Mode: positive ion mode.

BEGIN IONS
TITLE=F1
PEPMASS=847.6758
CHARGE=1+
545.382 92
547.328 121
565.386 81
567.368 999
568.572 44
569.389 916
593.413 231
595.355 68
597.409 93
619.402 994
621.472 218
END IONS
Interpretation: The ion is C53H92NaO6+. A better scan would help confirm this. Retention 1575 s.

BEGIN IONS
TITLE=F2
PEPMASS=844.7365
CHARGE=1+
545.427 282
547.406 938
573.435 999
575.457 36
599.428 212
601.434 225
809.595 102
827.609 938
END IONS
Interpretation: The ion is C53H98NO6+. A better scan would help confirm this. Some main peaks are unassigned, so the spectrum may be mixed. Retention 1596 s.

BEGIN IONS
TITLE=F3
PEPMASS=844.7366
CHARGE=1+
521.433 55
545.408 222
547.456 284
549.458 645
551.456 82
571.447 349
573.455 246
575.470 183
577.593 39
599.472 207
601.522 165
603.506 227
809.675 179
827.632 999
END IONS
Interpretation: The ion is C53H98NO6+. A better scan would help confirm this. Some main peaks are unassigned, so the spectrum may be mixed. Retention 1614 s.

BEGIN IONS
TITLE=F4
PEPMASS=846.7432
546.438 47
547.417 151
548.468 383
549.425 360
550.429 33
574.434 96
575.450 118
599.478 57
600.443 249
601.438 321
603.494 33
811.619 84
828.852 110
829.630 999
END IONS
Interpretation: Best ion formula, uncertain: C53H98NO6+. The selected precursor is its M+2 isotope peak. Retention 1599 s.

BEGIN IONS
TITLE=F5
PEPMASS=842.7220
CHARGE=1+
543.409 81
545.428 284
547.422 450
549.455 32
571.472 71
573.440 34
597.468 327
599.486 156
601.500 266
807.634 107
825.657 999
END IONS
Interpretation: Best ion formula, uncertain: C53H96NO6+. Some main peaks are unassigned, so the spectrum may be mixed. Retention 1579 s.

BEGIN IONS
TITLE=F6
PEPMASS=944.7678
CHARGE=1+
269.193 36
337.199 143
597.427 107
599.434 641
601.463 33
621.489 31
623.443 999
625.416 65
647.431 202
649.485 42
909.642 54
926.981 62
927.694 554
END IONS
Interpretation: The ion is C61H102NO6+. A better scan would help confirm this. Some main peaks are unassigned, so the spectrum may be mixed. Retention 1586 s.

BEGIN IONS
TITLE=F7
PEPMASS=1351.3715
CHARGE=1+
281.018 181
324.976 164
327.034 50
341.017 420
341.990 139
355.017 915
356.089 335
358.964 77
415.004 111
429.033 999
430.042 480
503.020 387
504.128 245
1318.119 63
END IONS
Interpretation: Reads as siloxane background ion. A better scan would help confirm this. (p = 0.93). Retention 1580 s.

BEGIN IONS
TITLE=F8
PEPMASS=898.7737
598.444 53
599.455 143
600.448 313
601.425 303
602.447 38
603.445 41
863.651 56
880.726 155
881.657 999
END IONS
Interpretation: Best ion formula, uncertain: C57H102NO6+. The selected precursor is its M+2 isotope peak. Retention 1605 s.

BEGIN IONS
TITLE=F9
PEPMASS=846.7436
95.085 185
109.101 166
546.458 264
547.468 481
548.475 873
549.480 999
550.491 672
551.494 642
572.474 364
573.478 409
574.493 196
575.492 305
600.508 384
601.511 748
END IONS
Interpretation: The ion is C53H98NO6+. The selected precursor is its M+2 isotope peak. Retention 1607 s.

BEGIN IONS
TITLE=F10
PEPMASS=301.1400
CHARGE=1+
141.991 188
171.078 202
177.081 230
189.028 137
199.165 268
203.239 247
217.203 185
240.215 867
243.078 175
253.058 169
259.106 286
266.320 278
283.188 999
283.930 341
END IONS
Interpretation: Best ion formula, uncertain: C16H22NaO4+. A better scan would help confirm this. Retention 1577 s.

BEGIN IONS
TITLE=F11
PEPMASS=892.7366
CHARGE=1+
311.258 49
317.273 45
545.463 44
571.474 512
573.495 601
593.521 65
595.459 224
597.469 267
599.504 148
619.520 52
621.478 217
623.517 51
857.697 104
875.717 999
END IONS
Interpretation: The ion is C57H98NO6+. Retention 1568 s.

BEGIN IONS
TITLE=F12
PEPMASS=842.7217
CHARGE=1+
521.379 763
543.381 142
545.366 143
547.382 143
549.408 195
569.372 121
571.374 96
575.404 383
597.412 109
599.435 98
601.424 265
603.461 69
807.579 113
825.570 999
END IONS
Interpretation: The ion is C53H96NO6+. A better scan would help confirm this. Some main peaks are unassigned, so the spectrum may be mixed. Retention 1588 s.

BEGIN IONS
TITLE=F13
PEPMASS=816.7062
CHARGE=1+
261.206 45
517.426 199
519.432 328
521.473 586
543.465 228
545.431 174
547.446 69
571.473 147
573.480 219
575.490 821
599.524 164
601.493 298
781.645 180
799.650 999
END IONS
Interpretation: Best ion formula, uncertain: C51H94NO6+. Retention 1577 s.

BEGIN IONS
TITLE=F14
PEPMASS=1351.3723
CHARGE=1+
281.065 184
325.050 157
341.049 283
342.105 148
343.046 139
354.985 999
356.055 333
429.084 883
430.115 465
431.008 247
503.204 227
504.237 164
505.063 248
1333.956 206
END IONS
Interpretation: Reads as siloxane background ion. A better scan would help confirm this. (p = 0.93). Retention 1589 s.

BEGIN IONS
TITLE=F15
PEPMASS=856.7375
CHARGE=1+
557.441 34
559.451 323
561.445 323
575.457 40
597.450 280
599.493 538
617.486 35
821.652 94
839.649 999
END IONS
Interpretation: Best ion formula, uncertain: C54H98NO6+. Some main peaks are unassigned, so the spectrum may be mixed. Retention 1595 s.

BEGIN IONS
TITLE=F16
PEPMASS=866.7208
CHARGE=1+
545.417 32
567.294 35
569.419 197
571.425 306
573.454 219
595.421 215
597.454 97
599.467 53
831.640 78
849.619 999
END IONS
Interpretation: Best ion formula, uncertain: C55H96NO6+. Some main peaks are unassigned, so the spectrum may be mixed. Retention 1553 s.

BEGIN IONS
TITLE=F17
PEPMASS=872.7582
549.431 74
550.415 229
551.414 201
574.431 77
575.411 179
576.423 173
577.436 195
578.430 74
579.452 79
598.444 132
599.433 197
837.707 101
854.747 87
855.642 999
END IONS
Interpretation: The ion is C55H100NO6+. The selected precursor is its M+2 isotope peak. Retention 1619 s.

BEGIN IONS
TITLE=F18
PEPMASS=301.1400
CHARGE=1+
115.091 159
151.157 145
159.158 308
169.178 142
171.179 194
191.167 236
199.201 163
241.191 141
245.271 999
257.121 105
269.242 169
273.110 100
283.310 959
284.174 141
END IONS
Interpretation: Best ion formula, uncertain: C16H22NaO4+. A better scan would help confirm this. Retention 1586 s.

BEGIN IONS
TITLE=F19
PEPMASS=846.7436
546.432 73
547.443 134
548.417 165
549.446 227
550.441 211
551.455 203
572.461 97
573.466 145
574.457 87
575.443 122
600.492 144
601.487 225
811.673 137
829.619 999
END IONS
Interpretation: Best ion formula, uncertain: C53H98NO6+. The selected precursor is its M+2 isotope peak. Retention 1607 s.

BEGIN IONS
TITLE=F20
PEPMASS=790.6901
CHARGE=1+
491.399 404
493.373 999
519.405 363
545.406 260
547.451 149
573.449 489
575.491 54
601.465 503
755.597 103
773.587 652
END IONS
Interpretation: Best ion formula, uncertain: C49H92NO6+. Some main peaks are unassigned, so the spectrum may be mixed. Retention 1560 s.

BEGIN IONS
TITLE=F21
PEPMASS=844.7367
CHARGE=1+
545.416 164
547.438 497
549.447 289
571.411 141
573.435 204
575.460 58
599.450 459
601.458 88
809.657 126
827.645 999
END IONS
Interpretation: Best ion formula, uncertain: C53H98NO6+. Some main peaks are unassigned, so the spectrum may be mixed. Retention 1605 s.

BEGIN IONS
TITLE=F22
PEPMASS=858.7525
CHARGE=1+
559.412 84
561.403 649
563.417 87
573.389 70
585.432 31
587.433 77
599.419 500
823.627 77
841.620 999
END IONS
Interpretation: The ion is C54H100NO6+. A better scan would help confirm this. Some main peaks are unassigned, so the spectrum may be mixed. Retention 1616 s.

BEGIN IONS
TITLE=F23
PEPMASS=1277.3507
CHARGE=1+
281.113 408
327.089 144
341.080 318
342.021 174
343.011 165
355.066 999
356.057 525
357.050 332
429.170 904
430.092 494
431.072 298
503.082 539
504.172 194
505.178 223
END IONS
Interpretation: Reads as siloxane background ion. A better scan would help confirm this. (p = 0.93). Retention 1562 s.

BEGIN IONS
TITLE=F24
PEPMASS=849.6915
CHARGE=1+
95.085 13 C7H11+
263.236 11 C18H31O+
303.229 8 C18H32NaO2+
545.457 11 C35H61O4+
547.471 136 C35H63O4+
549.487 10 C35H65O4+
567.440 13 C37H59O4+
569.454 152
571.469 16
573.487 23 C37H65O4+
595.470 27
599.503 64 C39H67O4+
621.485 96 C39H66NaO4+
849.693 999 precursor
END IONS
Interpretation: Best ion formula, uncertain: C53H94NaO6+. Retention 1601 s.

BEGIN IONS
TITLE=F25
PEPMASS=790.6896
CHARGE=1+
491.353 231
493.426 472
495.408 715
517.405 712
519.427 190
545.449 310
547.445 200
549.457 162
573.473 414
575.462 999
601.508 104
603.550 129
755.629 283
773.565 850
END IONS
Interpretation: Best ion formula, uncertain: C49H92NO6+. Retention 1571 s.

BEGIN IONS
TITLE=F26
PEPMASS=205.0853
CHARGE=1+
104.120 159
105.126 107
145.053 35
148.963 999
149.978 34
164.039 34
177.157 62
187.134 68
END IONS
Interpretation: Best ion formula, uncertain: C12H13O3+. A better scan would help confirm this. Some main peaks are unassigned, so the spectrum may be mixed. Retention 1561 s.

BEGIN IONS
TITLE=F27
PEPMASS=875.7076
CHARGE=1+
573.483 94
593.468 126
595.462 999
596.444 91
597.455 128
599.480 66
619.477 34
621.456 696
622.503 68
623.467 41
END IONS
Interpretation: The ion is C55H96NaO6+. A better scan would help confirm this. Some main peaks are unassigned, so the spectrum may be mixed. Retention 1604 s.

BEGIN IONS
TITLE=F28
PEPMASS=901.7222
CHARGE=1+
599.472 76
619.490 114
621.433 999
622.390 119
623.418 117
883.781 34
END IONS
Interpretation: The ion is C57H98NaO6+. A better scan would help confirm this. Some main peaks are unassigned, so the spectrum may be mixed. Retention 1606 s.

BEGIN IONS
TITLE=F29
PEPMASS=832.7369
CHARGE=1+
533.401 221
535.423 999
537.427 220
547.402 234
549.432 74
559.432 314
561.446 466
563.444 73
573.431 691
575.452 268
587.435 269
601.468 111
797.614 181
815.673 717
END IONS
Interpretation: Best ion formula, uncertain: C52H98NO6+. Some main peaks are unassigned, so the spectrum may be mixed. Retention 1617 s.

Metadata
Sample origin: Homo sapiens
MS platform: LTQ Velos ETD
Study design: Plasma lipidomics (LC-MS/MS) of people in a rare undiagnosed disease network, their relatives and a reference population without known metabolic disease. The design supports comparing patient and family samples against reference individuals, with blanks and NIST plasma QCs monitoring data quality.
Method: LC-MS/MS lipidomics positive mode
Clinical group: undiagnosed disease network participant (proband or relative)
Material: blood plasma
Dataset: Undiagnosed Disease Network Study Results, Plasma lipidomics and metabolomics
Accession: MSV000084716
